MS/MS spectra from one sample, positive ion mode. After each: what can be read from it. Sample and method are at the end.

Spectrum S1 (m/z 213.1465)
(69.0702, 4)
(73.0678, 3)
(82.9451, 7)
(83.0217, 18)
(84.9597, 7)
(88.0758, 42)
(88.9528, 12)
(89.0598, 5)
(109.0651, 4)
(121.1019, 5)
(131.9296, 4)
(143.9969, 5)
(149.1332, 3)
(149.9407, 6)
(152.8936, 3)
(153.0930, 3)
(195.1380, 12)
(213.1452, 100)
Ion formula probably C10H22NaO3+. This ion alone may not settle the call. tR 244 s.

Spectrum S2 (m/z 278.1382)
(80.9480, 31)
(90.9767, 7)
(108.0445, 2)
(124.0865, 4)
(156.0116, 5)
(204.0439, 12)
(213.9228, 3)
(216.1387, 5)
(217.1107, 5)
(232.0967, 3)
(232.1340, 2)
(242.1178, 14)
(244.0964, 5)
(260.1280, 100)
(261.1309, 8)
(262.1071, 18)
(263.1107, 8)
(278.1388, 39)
Ion formula probably C15H20NO4+. tR 244 s.
Peak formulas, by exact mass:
  278.1388 = precursor
  262.1071 = C14H16NO4+ (CH4 lost)
  260.1280 = C15H18NO3+ (H2O lost)
  244.0964 = C14H14NO3+ (CH6O lost)
  242.1178 = C15H16NO2+ (2 H2O lost)
  216.1387 = C14H18NO+ (CH2O3 lost)

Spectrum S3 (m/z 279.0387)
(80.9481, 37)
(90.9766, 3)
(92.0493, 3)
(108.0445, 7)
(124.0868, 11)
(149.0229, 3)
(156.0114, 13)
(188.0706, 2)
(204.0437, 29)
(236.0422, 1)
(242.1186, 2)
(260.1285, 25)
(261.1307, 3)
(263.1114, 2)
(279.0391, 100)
Low-mass fragments fit 124.0868 C6H10N3+, 108.0445 C6H6NO+, 92.0493 C6H6N+. tR 245 s.

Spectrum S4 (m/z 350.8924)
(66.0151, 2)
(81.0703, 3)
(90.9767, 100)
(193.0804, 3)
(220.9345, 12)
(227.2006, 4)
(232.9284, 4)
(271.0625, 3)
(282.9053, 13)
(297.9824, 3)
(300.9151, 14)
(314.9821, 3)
Likely inorganic or metal-containing ion. tR 246 s.

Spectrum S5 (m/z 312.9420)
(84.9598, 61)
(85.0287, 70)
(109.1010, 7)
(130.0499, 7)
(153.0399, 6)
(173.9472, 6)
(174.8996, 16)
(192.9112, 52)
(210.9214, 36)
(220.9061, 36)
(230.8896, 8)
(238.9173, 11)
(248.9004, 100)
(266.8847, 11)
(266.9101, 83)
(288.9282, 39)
Likely inorganic or metal-containing ion. tR 247 s.

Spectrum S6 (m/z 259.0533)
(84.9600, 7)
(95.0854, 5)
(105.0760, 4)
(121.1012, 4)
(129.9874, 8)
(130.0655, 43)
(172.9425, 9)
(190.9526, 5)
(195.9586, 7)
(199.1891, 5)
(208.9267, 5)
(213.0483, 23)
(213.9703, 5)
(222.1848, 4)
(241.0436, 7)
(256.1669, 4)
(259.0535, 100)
[M+H]+ of C13H10N2O2S; best candidate, uncertain: 2-(1H-indol-3-ylmethyl)-1,3-thiazole-4-carboxylic acid, O=C(O)c1csc(Cc2c[nH]c3ccccc23)n1. tR 249 s.
Candidates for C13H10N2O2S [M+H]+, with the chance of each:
  61% 2-(1H-indol-3-ylmethyl)-1,3-thiazole-4-carboxylic acid, O=C(O)c1csc(Cc2c[nH]c3ccccc23)n1
  39% something else
Peak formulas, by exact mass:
  259.0535 = precursor
  241.0436 = C13H9N2OS+ (H2O lost)
  213.0483 = C12H9N2S+ (CH2O2 lost)
  130.0655 = C9H8N+

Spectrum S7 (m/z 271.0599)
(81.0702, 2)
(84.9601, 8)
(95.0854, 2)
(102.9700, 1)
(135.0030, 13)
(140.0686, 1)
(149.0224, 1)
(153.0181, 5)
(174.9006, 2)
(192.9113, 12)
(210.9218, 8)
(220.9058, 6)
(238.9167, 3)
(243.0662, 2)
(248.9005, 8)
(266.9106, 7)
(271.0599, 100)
Neutral losses: CO to 243.0662. Low-mass fragments fit 81.0702 C6H9+. tR 249 s.

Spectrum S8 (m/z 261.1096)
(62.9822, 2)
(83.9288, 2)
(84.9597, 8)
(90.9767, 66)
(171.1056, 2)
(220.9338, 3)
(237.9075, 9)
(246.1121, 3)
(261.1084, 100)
Likely inorganic or metal-containing ion. tR 249 s.

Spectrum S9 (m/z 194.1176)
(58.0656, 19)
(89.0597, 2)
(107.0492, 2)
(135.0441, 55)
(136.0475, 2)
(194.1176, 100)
[M]+ of C11H16NO2; best candidate, uncertain: (4-carboxyphenyl)methyl-trimethylazanium, C[N+](C)(C)Cc1ccc(C(=O)O)cc1. tR 249 s.
Candidates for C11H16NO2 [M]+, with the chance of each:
  58% (4-carboxyphenyl)methyl-trimethylazanium, C[N+](C)(C)Cc1ccc(C(=O)O)cc1
  6% (3-carboxyphenyl)methyl-trimethylazanium, C[N+](C)(C)Cc1cccc(C(=O)O)c1
  36% something else
Peak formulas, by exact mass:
  194.1176 = precursor
  135.0441 = C8H7O2+ (C3H9N lost)
  107.0492 = C7H7O+ (C4H9NO lost)
  58.0656 = C3H8N+

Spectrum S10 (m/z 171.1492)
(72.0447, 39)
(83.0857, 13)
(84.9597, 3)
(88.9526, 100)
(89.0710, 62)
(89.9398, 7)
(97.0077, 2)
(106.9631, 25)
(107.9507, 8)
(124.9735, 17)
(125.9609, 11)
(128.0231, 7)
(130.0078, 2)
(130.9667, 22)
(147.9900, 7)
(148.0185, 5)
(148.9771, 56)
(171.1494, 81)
Ion formula probably C9H19N2O+. A better scan would help confirm this. Much of the strong signal is not assigned to this ion. tR 250 s.

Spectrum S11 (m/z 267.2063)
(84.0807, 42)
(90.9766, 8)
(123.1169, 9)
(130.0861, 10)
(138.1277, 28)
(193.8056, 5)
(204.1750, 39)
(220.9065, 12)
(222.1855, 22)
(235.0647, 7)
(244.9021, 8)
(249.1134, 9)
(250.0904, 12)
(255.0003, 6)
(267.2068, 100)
[M+H]+ of C15H26N2O2; best candidate, uncertain: 2-amino-6-(2-pentylpyrrol-1-yl)hexanoic acid, CCCCCc1cccn1CCCCC(N)C(=O)O. Likely class: Carboxylic acids and derivatives. tR 251 s.
Candidates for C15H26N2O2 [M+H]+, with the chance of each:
  61% 2-amino-6-(2-pentylpyrrol-1-yl)hexanoic acid, CCCCCc1cccn1CCCCC(N)C(=O)O
  3% CCCC=CCC=CC=NCCCCC(N)C(=O)O (in silico)
  36% something else
Peak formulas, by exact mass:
  267.2068 = precursor
  222.1855 = C14H24NO+ (CH3NO lost)
  204.1750 = C14H22N+ (CH5NO2 lost)
  138.1277 = C9H16N+
  130.0861 = C6H12NO2+
  123.1169 = C9H15+
  84.0807 = C5H10N+

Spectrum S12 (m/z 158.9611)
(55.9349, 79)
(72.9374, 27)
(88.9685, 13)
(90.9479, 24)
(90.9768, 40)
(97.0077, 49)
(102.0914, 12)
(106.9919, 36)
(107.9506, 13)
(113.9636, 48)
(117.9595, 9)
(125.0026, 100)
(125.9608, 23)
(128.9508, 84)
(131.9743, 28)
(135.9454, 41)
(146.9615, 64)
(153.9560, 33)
Likely inorganic or metal-containing ion. tR 251 s.

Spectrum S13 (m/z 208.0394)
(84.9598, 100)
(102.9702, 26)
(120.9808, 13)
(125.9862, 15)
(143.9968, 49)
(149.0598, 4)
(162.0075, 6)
Probably not a sample metabolite as such: calcium adduct ion, CaC7H10N3O2+. tR 252 s.

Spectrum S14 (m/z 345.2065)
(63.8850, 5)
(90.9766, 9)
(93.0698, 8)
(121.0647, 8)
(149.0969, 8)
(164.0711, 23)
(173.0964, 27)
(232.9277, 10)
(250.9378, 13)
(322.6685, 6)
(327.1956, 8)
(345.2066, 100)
Composition C21H29O4+; not identified further. A better scan would help confirm this. tR 252 s.

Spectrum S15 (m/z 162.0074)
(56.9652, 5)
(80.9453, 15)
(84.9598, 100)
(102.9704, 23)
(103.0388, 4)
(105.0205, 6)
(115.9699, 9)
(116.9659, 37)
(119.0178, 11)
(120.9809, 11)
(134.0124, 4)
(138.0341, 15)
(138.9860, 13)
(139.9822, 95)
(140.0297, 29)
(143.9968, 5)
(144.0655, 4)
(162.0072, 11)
Likely inorganic or metal-containing ion. tR 252 s.

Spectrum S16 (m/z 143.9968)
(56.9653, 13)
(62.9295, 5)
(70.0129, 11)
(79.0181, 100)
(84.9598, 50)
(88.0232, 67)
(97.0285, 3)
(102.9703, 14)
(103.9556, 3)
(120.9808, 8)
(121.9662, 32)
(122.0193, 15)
Likely inorganic or metal-containing ion. A better scan would help confirm this. tR 254 s.

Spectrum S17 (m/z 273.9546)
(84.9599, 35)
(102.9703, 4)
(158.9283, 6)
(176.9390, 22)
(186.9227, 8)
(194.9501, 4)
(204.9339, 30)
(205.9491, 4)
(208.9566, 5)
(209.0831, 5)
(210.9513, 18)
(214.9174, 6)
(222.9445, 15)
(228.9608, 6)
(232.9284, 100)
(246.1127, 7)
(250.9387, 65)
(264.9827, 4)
Likely inorganic or metal-containing ion. tR 254 s.

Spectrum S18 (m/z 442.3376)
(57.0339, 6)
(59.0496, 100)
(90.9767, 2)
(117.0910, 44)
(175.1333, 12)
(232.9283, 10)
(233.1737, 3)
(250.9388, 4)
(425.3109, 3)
[M+NH4]+ of C21H44O8, probably PPG (7), CC(O)COC(C)COC(C)COC(C)COC(C)COC(C)COC(C)CO. Likely class: Organooxygen compounds. tR 255 s.
Candidates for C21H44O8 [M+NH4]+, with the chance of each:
  84% PPG (7), CC(O)COC(C)COC(C)COC(C)COC(C)COC(C)COC(C)CO
  3% CC(O)COCC(C)OCC(C)OCC(C)OCC(C)OCC(C)OCC(C)O
  13% something else
Peak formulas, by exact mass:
  175.1333 = C9H19O3+
  117.0910 = C6H13O2+
  59.0496 = C3H7O+
  57.0339 = C3H5O+

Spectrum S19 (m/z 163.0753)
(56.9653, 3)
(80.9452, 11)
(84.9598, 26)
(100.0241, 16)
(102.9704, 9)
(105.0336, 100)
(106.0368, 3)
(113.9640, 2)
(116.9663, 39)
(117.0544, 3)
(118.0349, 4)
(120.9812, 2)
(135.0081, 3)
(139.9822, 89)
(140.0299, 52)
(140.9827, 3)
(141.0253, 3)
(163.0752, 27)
Composition C10H11O2+; not identified further. A better scan would help confirm this. Much of the strong signal is not assigned to this ion. tR 255 s.

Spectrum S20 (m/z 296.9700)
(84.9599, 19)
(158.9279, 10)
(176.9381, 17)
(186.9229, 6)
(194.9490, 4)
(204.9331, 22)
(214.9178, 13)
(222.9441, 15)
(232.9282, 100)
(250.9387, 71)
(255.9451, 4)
Likely inorganic or metal-containing ion. tR 257 s.

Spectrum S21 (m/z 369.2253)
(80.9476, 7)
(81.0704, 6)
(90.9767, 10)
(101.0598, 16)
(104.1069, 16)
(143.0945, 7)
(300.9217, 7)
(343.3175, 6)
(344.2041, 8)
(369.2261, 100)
Ion formula probably C18H34NaO6+. A better scan would help confirm this. tR 258 s.

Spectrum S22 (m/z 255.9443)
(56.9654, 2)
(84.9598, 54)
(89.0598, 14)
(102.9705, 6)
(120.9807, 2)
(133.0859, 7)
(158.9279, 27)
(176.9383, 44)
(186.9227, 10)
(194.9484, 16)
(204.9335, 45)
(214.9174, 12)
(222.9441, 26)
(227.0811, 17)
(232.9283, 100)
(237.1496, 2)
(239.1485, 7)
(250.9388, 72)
Likely inorganic or metal-containing ion. tR 258 s.

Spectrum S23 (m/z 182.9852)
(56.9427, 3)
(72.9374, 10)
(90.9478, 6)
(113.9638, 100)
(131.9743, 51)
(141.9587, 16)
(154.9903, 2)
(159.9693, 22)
Likely inorganic or metal-containing ion. tR 259 s.

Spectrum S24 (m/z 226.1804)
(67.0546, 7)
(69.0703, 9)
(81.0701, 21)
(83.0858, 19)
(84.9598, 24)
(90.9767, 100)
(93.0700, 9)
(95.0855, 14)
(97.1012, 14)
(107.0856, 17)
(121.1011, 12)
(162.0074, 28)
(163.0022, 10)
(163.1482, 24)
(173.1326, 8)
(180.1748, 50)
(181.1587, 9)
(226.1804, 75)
Ion formula probably C13H24NO2+. tR 259 s.
Peak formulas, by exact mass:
  226.1804 = precursor
  181.1587 = C12H21O+ (CH3NO lost)
  180.1748 = C12H22N+ (CH2O2 lost)
  173.1326 = C13H17+ (2 H2O + NH3 lost)
  163.1482 = C12H19+ (CH5NO2 lost)
  121.1011 = C9H13+
  107.0856 = C8H11+
  97.1012 = C7H13+
  95.0855 = C7H11+
  93.0700 = C7H9+
  83.0858 = C6H11+
  81.0701 = C6H9+
  69.0703 = C5H9+
  67.0546 = C5H7+

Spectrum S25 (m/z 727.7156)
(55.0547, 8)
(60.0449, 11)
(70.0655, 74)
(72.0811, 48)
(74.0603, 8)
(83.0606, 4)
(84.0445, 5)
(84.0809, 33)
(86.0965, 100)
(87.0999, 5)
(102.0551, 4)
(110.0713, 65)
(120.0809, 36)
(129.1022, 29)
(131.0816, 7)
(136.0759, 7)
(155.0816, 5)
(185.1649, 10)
Low-mass fragments fit 136.0759 C8H10NO+, 131.0816 C5H11N2O2+, 129.1022 C6H13N2O+, 120.0809 C8H10N+, 110.0713 C5H8N3+, 86.0965 C5H12N+, 84.0809 C5H10N+, 74.0603 C3H8NO+, 72.0811 C4H10N+, 70.0655 C4H8N+, 60.0449 C2H6NO+, 55.0547 C4H7+. tR 259 s.
